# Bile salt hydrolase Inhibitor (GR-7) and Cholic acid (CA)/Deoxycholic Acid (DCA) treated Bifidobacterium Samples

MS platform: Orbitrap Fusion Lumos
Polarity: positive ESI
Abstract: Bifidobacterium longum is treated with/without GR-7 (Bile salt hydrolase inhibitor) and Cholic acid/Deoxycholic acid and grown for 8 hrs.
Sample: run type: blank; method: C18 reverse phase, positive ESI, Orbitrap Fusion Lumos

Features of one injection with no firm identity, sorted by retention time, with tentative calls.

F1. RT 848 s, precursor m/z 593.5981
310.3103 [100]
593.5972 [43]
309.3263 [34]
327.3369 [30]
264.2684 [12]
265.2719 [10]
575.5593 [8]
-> [M+H]+ of C38H76N2O2; a weak lead is CCCCCCCCCCCCCCCCCC(=O)NCCNC(=O)CCCCCCCCCCCCCCCCC or something close to it.
Peak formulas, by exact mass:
- 264.2684: C18H34N+
- 309.3263: C20H41N2+
- 310.3103: C20H40NO+
- 327.3369: C20H43N2O+
- 593.5972: C38H77N2O2+ (precursor)
Possible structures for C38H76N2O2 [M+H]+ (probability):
- CCCCCCCCCCCCCCCCCC(=O)NCCNC(=O)CCCCCCCCCCCCCCCCC 60%
- none of these 40%

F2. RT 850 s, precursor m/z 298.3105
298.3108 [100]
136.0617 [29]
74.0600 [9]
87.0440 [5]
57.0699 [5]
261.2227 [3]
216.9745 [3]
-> Tentative composition C19H40NO+.

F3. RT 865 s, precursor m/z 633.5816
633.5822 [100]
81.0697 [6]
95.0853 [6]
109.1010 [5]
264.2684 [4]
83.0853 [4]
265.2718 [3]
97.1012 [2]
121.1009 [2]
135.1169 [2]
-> Likely formula C41H78O5 ([M+H-H2O]+, ion C41H77O4+). Likely class: Glycerolipids.
Peak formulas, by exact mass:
- 81.0697: C6H9+
- 83.0853: C6H11+
- 95.0853: C7H11+
- 97.1012: C7H13+
- 109.1010: C8H13+
- 121.1009: C9H13+
- 135.1169: C10H15+
- 633.5822: C41H77O4+ (precursor)

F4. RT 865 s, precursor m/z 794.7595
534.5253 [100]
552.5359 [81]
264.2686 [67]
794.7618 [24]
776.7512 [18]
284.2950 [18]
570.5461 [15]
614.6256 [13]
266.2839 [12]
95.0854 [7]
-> [M+H]+ of C50H99NO5; a weak lead is CCCCCCCCCCCCCCCC(O)C(CO)NC(=O)CC(CCCCCCCCCCCCCC)OC(=O)CCCCCCCCCCCCCC or something close to it. Likely class: Fatty Acyls.
Peak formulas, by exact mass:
- 95.0854: C7H11+
- 264.2686: C18H34N+
- 266.2839: C18H36N+
- 284.2950: C18H38NO+
- 534.5253: C35H68NO2+
- 552.5359: C35H70NO3+
- 570.5461: C35H72NO4+
- 794.7618: C50H100NO5+ (precursor)
Possible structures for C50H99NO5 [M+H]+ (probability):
- CCCCCCCCCCCCCCCC(O)C(CO)NC(=O)CC(CCCCCCCCCCCCCC)OC(=O)CCCCCCCCCCCCCC 59%
- CCCCCCCCCCCCCCCC(CC(=O)NC(CO)C(O)CCCCCCCCCCCCCC)OC(=O)CCCCCCCCCCCCCC 9%
- none of these 32%

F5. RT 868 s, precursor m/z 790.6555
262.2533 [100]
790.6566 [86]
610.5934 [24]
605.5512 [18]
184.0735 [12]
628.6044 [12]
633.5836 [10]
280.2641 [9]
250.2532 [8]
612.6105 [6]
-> Tentatively the lipid HexCer 42:3;O2 (C48H89NO8, [M+H-H2O]+).
Peak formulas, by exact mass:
- 184.0735: C9H12O4+•
- 250.2532: C17H32N+
- 262.2533: C18H32N+
- 280.2641: C18H34NO+
- 605.5512: C39H73O4+
- 790.6566: C48H88NO7+ (precursor)

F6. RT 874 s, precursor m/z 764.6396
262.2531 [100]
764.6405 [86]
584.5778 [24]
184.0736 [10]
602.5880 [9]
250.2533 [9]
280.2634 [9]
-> Tentatively the lipid HexCer 40:2;O2 (C46H87NO8, [M+H-H2O]+).
Peak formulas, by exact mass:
- 250.2533: C17H32N+
- 262.2531: C18H32N+
- 280.2634: C18H34NO+
- 602.5880: C40H76NO2+
- 764.6405: C46H86NO7+ (precursor)

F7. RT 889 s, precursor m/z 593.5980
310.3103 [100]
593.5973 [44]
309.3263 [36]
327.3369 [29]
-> [M+H]+ of C38H76N2O2; a weak lead is CCCCCCCCCCCCCCCCCC(=O)NCCNC(=O)CCCCCCCCCCCCCCCCC or something close to it. Likely class: Fatty Acyls.
Peak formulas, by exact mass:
- 309.3263: C20H41N2+
- 310.3103: C20H40NO+
- 327.3369: C20H43N2O+
- 593.5973: C38H77N2O2+ (precursor)
Possible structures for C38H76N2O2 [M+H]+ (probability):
- CCCCCCCCCCCCCCCCCC(=O)NCCNC(=O)CCCCCCCCCCCCCCCCC 62%
- none of these 38%

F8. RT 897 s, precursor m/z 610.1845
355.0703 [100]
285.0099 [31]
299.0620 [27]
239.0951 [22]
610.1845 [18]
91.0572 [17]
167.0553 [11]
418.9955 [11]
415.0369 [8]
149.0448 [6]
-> Reads as siloxane background ion.
